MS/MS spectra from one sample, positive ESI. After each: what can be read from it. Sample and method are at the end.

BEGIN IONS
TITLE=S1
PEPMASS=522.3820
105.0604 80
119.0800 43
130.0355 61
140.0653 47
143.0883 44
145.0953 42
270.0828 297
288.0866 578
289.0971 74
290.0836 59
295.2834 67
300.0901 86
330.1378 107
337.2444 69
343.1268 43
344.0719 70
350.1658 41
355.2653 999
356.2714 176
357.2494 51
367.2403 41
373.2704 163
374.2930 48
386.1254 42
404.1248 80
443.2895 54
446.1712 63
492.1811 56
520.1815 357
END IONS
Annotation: Tentative composition C30H52NO6+. Much of the strong signal is not assigned to this ion. Eluted at 24.2 min.

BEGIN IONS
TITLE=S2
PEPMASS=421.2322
91.0445 18
93.0680 8
98.0006 9
103.0594 8
105.0740 9
111.0616 10
115.0798 8
119.0783 9
120.0797 12
274.2030 12
277.2232 10
282.0796 8
284.1115 10
286.1465 12
296.2156 11
297.2285 9
307.0883 11 C10H21NaO7P+
311.2049 8
321.1436 175 C12H27NaO6P+
322.1638 18
329.1534 10
349.2228 10
358.9951 9
360.1402 11
361.7813 8
364.2411 8
367.2286 10
377.2055 15
380.1944 8
384.2578 10
387.2917 8
394.8288 17
404.3111 8
414.1512 9
419.1926 23
421.2294 999 precursor
END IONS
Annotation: [M+Na]+ of C18H39O7P; best candidate, uncertain: Tri(butoxyethyl)phosphate, CCCCOCCOP(=O)(OCCOCCCC)OCCOCCCC. Likely class: Organic phosphoric acids and derivatives. Estimated probability 0.58. Eluted at 24.3 min.
Candidates for C18H39O7P [M+Na]+, with the chance of each: Tri(butoxyethyl)phosphate, CCCCOCCOP(=O)(OCCOCCCC)OCCOCCCC: 0.58; none of these: 0.42

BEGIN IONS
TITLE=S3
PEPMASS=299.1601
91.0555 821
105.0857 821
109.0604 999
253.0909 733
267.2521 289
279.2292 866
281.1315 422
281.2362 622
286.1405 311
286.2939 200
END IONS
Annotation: Tentative composition C12H28O6P+. May be an in-source fragment. Much of the strong signal is not assigned to this ion. Eluted at 24.3 min.

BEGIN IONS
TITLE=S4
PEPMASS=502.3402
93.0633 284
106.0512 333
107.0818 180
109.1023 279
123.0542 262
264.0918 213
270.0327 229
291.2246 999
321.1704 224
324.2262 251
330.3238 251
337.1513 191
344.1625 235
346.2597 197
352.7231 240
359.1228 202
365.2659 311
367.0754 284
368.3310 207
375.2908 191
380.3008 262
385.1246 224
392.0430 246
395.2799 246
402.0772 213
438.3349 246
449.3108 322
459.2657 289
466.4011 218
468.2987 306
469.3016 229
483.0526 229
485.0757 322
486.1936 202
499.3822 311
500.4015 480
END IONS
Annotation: Fragments with one fitting formula: 109.1023 C8H13+. Eluted at 24.5 min.

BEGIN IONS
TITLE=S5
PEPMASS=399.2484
98.9815 317
101.0931 86
124.9937 48
299.1591 999 C12H28O6P+
300.1617 133
301.1606 44
352.3535 54
397.4118 58
399.2494 229 precursor
END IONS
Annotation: [M+H]+ of C18H39O7P; best candidate, uncertain: Tri(butoxyethyl)phosphate, CCCCOCCOP(=O)(OCCOCCCC)OCCOCCCC. Likely class: Organic phosphoric acids and derivatives. Estimated probability 0.58. Eluted at 24.3 min.
Candidates for C18H39O7P [M+H]+, with the chance of each: Tri(butoxyethyl)phosphate, CCCCOCCOP(=O)(OCCOCCCC)OCCOCCCC: 0.58; none of these: 0.42

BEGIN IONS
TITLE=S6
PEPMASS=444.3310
121.0625 89 C8H9O+
277.2129 125
315.1800 999 C16H27O6+ (piece *c1ccc(OCCOCCOCCOCCOCCO)cc1)
316.1827 131
427.3046 306 C24H43O6+ (NH3 lost)
428.3009 73 C23H42NO6+ (CH4 lost)
END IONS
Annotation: Likely CC(C)(C)CC(C)(C)c1ccc(OCCOCCOCCOCCOCCO)cc1 (C24H42O6, [M+NH4]+). Estimated probability 0.74. Eluted at 24.0 min.
Candidates for C24H42O6 [M+NH4]+, with the chance of each: CC(C)(C)CC(C)(C)c1ccc(OCCOCCOCCOCCOCCO)cc1: 0.74; none of these: 0.26

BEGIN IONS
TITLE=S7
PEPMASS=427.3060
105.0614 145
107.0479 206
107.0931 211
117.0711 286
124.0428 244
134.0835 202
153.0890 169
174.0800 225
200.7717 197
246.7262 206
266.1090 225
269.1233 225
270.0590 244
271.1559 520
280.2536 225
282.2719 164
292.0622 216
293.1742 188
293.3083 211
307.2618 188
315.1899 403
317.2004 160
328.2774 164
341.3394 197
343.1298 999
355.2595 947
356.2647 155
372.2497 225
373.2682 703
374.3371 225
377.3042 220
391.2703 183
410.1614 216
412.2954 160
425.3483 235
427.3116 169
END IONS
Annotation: Ion formula C24H43O6+; adduct and structure open. Another ion of the same compound would help confirm this. Much of the strong signal is not assigned to this ion. Eluted at 24.1 min.

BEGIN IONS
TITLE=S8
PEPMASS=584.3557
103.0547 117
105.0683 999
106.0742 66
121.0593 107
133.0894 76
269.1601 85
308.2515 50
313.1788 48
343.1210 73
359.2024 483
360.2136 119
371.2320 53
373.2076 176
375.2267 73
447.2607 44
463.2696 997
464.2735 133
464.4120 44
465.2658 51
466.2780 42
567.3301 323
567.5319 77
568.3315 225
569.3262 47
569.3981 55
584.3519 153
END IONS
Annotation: Tentative formulas, best first: C29H50N3O9+, score 0.22. Losses from the precursor: NH3 to 567.3301. Eluted at 24.2 min.

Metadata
Sample origin: Bacillus subtilis
Acquired on: micrOTOF-Q II
Method: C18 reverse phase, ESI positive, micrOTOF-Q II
Insecticidal activity class: A
Medium: A1 liquid medium
Material: bacterial culture extract
Extract: ethyl acetate
Study: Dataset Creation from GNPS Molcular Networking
